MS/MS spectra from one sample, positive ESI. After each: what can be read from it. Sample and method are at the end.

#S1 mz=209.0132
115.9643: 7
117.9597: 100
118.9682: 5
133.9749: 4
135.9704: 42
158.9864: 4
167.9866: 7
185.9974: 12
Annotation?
Likely inorganic or metal-containing ion. Retention 6 s.

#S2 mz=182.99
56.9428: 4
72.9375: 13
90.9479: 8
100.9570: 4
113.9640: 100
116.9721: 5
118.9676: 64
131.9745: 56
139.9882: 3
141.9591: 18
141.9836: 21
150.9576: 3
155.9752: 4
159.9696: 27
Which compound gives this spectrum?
Likely inorganic or metal-containing ion. Retention 3 s.

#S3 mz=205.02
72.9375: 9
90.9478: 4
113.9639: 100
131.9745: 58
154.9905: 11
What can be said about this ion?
Likely inorganic or metal-containing ion. Retention 5 s.

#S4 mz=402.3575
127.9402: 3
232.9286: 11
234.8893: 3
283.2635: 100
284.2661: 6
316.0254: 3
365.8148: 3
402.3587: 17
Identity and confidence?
No formula scored well. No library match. Retention 6 s.

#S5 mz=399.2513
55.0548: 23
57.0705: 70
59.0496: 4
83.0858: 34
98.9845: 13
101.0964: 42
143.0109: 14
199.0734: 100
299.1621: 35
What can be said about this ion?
No formula scored well. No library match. Retention 3 s.

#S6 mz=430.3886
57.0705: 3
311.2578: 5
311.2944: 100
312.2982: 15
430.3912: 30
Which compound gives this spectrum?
No formula scored well. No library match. Retention 6 s.

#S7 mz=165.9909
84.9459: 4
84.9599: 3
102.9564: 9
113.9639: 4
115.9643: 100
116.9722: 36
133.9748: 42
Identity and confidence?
Likely inorganic or metal-containing ion. Retention 4 s.

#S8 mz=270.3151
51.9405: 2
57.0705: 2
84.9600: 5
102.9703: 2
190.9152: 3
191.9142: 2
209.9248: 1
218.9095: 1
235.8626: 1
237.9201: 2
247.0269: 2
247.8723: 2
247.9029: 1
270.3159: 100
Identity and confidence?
No formula scored well. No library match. Retention 6 s.

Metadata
Acquired on: Q Exactive
Study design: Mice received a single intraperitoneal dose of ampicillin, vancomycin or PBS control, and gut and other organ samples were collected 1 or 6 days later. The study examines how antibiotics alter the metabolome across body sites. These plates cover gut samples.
Run type: blank
Method: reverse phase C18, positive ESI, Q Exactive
Study: ABX 3D Mouse Plates 1-16
Keywords: 3DMouse
